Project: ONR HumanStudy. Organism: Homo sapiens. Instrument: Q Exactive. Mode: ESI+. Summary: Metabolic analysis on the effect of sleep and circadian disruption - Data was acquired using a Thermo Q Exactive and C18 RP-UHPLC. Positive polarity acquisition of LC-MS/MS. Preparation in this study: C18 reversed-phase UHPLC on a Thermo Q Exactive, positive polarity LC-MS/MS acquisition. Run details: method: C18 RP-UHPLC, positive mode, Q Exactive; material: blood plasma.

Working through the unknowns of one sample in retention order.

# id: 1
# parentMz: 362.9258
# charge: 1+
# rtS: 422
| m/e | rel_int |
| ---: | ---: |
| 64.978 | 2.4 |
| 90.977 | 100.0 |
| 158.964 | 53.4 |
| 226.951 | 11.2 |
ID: Likely salt cluster ion: C5H5O10Na6+.

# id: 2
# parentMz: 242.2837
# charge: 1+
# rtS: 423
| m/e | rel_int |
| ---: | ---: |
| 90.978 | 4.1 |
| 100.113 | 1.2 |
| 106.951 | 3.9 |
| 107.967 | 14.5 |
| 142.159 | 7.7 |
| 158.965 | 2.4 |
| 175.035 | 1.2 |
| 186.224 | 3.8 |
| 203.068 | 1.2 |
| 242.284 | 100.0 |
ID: Composition C16H36N+; not identified further.

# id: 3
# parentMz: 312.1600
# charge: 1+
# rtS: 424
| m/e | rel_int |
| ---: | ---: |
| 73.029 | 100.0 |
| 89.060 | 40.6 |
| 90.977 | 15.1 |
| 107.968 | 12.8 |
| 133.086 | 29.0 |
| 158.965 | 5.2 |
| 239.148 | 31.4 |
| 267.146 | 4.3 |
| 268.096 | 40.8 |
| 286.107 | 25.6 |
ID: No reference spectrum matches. No confident formula. Fragments with one fitting formula: 89.060 C4H9O2+, 73.029 C3H5O2+. Possible markers: 89.060 (polyethylene glycol unit).

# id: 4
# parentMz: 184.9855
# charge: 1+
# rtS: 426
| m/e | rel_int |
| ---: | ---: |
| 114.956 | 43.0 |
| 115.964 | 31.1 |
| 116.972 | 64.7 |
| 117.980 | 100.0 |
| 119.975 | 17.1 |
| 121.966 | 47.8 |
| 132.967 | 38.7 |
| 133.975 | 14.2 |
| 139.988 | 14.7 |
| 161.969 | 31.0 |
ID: Likely inorganic or metal-containing ion.

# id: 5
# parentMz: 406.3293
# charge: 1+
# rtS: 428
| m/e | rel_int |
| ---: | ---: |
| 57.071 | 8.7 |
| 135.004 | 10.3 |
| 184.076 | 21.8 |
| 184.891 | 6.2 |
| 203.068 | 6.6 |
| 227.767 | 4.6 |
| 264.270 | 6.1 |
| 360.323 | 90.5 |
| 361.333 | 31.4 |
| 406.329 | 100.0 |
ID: Composition C25H44NO3+; not identified further. This scan alone may not settle the call.

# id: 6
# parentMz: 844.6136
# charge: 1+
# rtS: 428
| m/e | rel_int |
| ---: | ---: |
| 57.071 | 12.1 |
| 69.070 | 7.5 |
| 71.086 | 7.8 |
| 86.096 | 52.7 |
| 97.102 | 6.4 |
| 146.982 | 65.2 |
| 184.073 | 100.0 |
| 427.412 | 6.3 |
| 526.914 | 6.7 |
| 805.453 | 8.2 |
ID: Ion formula probably C48H88NNaO7P+. This ion alone may not settle the call.
Peak formulas, by exact mass: m/z 427.412 C27H55O3+ | m/z 146.982 C2H5NaO4P+ | m/z 97.102 C7H13+ | m/z 86.096 C5H12N+ | m/z 71.086 C5H11+ | m/z 69.070 C5H9+ | m/z 57.071 C4H9+

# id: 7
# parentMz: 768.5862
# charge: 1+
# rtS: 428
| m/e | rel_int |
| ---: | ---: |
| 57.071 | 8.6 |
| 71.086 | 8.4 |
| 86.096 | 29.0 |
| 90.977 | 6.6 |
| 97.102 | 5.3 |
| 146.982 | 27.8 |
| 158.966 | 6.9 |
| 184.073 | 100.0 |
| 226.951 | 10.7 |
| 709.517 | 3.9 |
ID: Probably PC O-36:4, C44H82NO7P, as [M+H]+.
Peak formulas, by exact mass: m/z 184.073 C5H15NO4P+ | m/z 97.102 C7H13+ | m/z 86.096 C5H12N+ | m/z 71.086 C5H11+ | m/z 57.071 C4H9+

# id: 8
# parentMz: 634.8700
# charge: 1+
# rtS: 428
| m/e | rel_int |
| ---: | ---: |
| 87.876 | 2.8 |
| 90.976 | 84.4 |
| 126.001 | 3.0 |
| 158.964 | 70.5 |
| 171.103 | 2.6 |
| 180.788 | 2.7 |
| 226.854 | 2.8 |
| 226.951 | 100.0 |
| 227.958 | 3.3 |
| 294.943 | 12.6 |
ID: Likely inorganic or metal-containing ion.

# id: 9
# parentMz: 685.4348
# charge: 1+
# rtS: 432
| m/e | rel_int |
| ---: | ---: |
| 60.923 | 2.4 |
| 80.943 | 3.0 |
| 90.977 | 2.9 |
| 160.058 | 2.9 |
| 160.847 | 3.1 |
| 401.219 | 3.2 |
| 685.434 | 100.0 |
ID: Composition C42H63NaO4P+; not identified further. This ion alone may not settle the call.

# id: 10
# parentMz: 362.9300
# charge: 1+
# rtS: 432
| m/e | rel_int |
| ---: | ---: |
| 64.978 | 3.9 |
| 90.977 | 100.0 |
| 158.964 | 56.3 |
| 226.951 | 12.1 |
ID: Likely salt cluster ion: C2H9O10SNa6+.

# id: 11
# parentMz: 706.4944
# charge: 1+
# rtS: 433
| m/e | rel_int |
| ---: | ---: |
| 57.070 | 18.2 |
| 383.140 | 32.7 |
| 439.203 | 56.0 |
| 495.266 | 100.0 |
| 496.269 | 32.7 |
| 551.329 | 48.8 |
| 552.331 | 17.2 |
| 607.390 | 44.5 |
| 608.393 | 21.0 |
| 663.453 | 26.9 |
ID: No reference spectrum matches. Candidate ion formulas, none certain: C37H74NO7P2+, score 0.17. Fragments with one fitting formula: 57.070 C4H9+.

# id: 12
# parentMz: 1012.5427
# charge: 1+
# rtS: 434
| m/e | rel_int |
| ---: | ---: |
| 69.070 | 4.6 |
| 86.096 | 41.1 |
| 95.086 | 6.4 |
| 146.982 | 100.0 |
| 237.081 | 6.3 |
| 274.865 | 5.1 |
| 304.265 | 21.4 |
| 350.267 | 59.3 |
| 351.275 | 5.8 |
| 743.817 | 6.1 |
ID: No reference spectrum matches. No confident formula. Fragments with one fitting formula: 95.086 C7H11+, 86.096 C5H12N+. Possible markers: 86.096 (leucine or isoleucine immonium).

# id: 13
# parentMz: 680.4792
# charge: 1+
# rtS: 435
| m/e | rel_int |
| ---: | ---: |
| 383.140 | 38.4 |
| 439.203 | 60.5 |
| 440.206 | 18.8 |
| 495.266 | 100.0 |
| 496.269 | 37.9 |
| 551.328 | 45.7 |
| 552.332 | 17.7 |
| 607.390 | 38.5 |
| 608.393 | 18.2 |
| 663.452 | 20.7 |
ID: [M+NH4]+ of C42H63O4P, probably Tris(2,4-di-tert-butylphenyl)phosphate, CC(C)(C)c1ccc(OP(=O)(Oc2ccc(C(C)(C)C)cc2C(C)(C)C)Oc2ccc(C(C)(C)C)cc2C(C)(C)C)c(C(C)(C)C)c1.
Ranked candidates for C42H63O4P [M+NH4]+: Tris(2,4-di-tert-butylphenyl)phosphate, CC(C)(C)c1ccc(OP(=O)(Oc2ccc(C(C)(C)C)cc2C(C)(C)C)Oc2ccc(C(C)(C)C)cc2C(C)(C)C)c(C(C)(C)C)c1 86% | none of these 14%
Peak formulas, by exact mass: m/z 663.452 C42H64O4P+ (loss of NH3) | m/z 607.390 C38H56O4P+ (loss of C4H11N) | m/z 551.328 C34H48O4P+ | m/z 495.266 C30H40O4P+ | m/z 439.203 C26H32O4P+ | m/z 383.140 C22H24O4P+

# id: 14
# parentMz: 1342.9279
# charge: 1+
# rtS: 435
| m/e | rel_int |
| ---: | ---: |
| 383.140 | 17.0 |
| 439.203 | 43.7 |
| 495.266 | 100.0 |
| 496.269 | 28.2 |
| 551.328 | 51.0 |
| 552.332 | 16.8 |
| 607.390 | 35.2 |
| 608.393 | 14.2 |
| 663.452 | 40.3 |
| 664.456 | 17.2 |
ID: Composition C84H130NO8P2+; not identified further. This ion alone may not settle the call.

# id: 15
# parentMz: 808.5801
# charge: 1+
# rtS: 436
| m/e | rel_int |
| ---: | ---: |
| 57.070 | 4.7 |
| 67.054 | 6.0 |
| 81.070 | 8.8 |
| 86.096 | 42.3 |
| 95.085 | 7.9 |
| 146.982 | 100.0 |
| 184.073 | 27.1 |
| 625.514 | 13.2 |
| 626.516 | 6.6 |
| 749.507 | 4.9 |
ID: Ion formula probably C44H84NNaO8P+.
Peak formulas, by exact mass: m/z 749.507 C41H75NaO8P+ (loss of C3H9N) | m/z 146.982 C2H5NaO4P+ | m/z 95.085 C7H11+ | m/z 86.096 C5H12N+ | m/z 81.070 C6H9+ | m/z 67.054 C5H7+ | m/z 57.070 C4H9+

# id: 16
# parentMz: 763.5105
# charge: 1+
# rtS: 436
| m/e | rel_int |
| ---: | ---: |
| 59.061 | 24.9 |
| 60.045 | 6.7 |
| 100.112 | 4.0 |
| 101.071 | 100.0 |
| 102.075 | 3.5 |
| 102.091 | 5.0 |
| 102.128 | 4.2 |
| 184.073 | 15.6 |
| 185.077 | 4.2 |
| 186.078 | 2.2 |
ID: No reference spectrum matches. No confident formula. Fragments with one fitting formula: 101.071 C4H9N2O+, 60.045 C2H6NO+, 59.061 C2H7N2+.

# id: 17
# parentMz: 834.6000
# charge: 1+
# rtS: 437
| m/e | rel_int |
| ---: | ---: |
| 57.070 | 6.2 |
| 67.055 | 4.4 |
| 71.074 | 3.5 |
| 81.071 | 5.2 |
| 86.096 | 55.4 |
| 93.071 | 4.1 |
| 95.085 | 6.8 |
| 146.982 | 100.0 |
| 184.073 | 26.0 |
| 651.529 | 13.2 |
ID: Ion C46H86NNaO8P+, likely [M+Na]+ of C46H86NO8P; structure open.
Peak formulas, by exact mass: m/z 146.982 C2H5NaO4P+ | m/z 95.085 C7H11+ | m/z 93.071 C7H9+ | m/z 86.096 C5H12N+ | m/z 81.071 C6H9+ | m/z 67.055 C5H7+ | m/z 57.070 C4H9+

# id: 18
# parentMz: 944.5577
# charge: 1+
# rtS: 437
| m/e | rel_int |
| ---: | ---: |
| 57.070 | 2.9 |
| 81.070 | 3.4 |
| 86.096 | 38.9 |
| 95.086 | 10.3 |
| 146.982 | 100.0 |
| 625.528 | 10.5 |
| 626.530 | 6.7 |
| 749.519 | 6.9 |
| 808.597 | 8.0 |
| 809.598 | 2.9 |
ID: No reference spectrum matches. No confident formula. Fragments with one fitting formula: 95.086 C7H11+, 86.096 C5H12N+. Possible markers: 86.096 (leucine or isoleucine immonium).

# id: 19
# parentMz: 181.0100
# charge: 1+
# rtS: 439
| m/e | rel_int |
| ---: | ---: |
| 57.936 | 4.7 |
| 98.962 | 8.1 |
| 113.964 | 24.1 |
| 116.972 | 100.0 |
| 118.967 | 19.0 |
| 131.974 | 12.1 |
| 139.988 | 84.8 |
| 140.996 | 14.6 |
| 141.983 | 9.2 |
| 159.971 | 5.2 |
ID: Likely inorganic or metal-containing ion.

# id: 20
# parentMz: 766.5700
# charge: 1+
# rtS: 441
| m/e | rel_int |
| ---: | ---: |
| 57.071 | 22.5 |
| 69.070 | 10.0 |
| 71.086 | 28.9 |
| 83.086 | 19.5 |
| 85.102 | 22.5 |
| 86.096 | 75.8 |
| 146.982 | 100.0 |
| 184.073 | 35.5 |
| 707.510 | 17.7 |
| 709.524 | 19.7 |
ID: Ion formula probably C44H81NO7P+.
Peak formulas, by exact mass: m/z 184.073 C5H15NO4P+ | m/z 86.096 C5H12N+ | m/z 85.102 C6H13+ | m/z 83.086 C6H11+ | m/z 71.086 C5H11+ | m/z 69.070 C5H9+ | m/z 57.071 C4H9+

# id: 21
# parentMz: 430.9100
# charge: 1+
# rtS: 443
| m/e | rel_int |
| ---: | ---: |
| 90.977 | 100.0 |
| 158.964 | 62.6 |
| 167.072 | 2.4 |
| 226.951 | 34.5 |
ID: Likely inorganic or metal-containing ion.

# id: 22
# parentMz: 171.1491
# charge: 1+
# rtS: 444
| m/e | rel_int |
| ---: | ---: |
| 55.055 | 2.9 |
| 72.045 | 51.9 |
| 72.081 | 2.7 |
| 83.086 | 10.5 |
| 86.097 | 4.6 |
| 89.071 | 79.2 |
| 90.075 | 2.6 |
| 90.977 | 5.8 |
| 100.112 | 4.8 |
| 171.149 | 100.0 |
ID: Ion C9H19N2O+, likely [M+H]+ of C9H18N2O; structure open.
Ranked candidates for C9H18N2O [M+H]+: 3-Cyclohexyl-1,1-dimethylurea, CN(C)C(=O)NC1CCCCC1 27% | none of these 73%
Peak formulas, by exact mass: m/z 171.149 C9H19N2O+ (precursor) | m/z 100.112 C6H14N+ (loss of C3H5NO) | m/z 89.071 C3H9N2O+ (loss of C6H10) | m/z 86.097 C5H12N+ (loss of C4H7NO) | m/z 83.086 C6H11+ (loss of C3H8N2O) | m/z 72.045 C3H6NO+ (loss of C6H13N)

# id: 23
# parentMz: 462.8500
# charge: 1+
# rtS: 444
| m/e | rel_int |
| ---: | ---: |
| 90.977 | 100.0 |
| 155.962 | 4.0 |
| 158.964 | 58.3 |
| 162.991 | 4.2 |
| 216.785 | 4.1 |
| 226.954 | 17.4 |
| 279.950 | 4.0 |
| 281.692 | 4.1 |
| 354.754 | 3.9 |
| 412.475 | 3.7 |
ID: Likely salt cluster ion: C4H8O10Cl2Na6K+.

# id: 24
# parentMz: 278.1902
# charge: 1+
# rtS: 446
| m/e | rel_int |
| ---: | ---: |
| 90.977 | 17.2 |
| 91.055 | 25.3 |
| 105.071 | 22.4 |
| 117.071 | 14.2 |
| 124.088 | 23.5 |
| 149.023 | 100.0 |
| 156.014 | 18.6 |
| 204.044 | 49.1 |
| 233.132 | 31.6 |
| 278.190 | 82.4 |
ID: Composition C20H24N+; not identified further. Some main peaks are unassigned, so the spectrum may be mixed.

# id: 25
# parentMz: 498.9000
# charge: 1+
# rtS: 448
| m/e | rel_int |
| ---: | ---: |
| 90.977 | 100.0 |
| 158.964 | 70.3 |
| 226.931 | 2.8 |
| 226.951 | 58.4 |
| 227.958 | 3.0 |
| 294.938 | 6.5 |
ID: Likely salt cluster ion: C7H3O10F6Na6+.

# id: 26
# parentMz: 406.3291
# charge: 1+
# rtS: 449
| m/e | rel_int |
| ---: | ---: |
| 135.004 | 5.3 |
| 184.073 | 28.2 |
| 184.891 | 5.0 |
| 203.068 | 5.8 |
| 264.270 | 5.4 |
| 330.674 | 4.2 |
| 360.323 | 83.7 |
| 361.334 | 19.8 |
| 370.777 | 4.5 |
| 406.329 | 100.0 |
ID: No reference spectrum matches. Candidate ion formulas, none certain: C23H45NNaO3+, score 0.08. Precursor loses CH2O2 to 360.323.

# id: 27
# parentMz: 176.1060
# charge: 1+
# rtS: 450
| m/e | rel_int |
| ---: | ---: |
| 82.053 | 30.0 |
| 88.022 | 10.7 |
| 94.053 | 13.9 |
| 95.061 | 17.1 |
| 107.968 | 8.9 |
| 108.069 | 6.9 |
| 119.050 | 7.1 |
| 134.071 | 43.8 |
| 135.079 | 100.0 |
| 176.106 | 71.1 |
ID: Ion formula probably C11H14NO+.

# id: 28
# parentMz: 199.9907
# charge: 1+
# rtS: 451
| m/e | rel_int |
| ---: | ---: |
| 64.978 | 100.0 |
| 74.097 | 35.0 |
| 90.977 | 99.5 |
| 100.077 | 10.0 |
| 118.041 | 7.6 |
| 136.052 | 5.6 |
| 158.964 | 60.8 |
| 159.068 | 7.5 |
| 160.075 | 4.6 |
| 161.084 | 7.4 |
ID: Likely inorganic or metal-containing ion.

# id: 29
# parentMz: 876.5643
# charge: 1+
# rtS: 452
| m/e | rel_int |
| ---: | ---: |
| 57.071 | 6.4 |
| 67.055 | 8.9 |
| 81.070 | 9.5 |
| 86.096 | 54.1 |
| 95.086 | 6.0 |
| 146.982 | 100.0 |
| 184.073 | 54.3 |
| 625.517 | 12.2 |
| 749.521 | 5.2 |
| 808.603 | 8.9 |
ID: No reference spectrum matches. No confident formula. Fragments with one fitting formula: 95.086 C7H11+, 86.096 C5H12N+, 81.070 C6H9+, 67.055 C5H7+, 57.071 C4H9+.

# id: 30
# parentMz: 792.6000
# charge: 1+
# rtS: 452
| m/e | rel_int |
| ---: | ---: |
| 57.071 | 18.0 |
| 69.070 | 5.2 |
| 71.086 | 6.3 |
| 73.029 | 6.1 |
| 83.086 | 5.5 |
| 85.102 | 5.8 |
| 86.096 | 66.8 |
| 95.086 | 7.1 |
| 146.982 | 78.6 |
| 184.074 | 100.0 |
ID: Ion formula probably C45H83N3O6P+. This ion alone may not settle the call.
Peak formulas, by exact mass: m/z 184.074 C5H15NO4P+ | m/z 95.086 C7H11+ | m/z 86.096 C5H12N+ | m/z 85.102 C6H13+ | m/z 83.086 C6H11+ | m/z 73.029 C3H5O2+ | m/z 71.086 C5H11+ | m/z 69.070 C5H9+ | m/z 57.071 C4H9+

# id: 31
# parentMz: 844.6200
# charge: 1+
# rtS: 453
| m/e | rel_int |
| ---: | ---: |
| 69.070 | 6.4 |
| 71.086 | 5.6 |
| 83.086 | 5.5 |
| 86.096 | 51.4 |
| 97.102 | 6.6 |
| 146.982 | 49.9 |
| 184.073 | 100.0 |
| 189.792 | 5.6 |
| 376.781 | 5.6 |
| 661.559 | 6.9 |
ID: Ion formula probably C48H88NNaO7P+. This ion alone may not settle the call.
Peak formulas, by exact mass: m/z 661.559 C45H73O3+ | m/z 146.982 C2H5NaO4P+ | m/z 97.102 C7H13+ | m/z 86.096 C5H12N+ | m/z 83.086 C6H11+ | m/z 71.086 C5H11+ | m/z 69.070 C5H9+

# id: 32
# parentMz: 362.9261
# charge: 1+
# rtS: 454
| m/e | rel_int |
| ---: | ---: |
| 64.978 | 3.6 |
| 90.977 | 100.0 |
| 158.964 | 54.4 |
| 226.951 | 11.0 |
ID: Likely salt cluster ion: C5H5O10Na6+.

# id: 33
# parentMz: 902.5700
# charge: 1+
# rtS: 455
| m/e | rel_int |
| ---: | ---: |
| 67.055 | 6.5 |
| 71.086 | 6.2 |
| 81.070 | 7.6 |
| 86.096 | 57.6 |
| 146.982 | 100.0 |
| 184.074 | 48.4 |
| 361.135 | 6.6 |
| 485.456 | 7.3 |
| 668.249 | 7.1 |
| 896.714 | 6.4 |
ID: Ion formula probably C45H86NNaO13P+. This ion alone may not settle the call.
Peak formulas, by exact mass: m/z 485.456 C30H61O4+ | m/z 146.982 C2H5NaO4P+ | m/z 86.096 C5H12N+ | m/z 81.070 C6H9+ | m/z 71.086 C5H11+ | m/z 67.055 C5H7+

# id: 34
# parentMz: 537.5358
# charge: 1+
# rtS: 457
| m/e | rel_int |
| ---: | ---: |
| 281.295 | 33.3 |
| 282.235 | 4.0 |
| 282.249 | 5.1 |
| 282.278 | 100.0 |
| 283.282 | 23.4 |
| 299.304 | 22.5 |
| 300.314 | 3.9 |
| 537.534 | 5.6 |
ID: [M+H]+ of C34H68N2O2; a weak lead is N-[2-(hexadecanoylamino)ethyl]hexadecanamide, CCCCCCCCCCCCCCCC(=O)NCCNC(=O)CCCCCCCCCCCCCCC or something close to it.
Ranked candidates for C34H68N2O2 [M+H]+: N-[2-(hexadecanoylamino)ethyl]hexadecanamide, CCCCCCCCCCCCCCCC(=O)NCCNC(=O)CCCCCCCCCCCCCCC 68% | none of these 32%
Peak formulas, by exact mass: m/z 537.534 C34H69N2O2+ (precursor) | m/z 299.304 C18H39N2O+ | m/z 282.278 C18H36NO+ | m/z 281.295 C18H37N2+
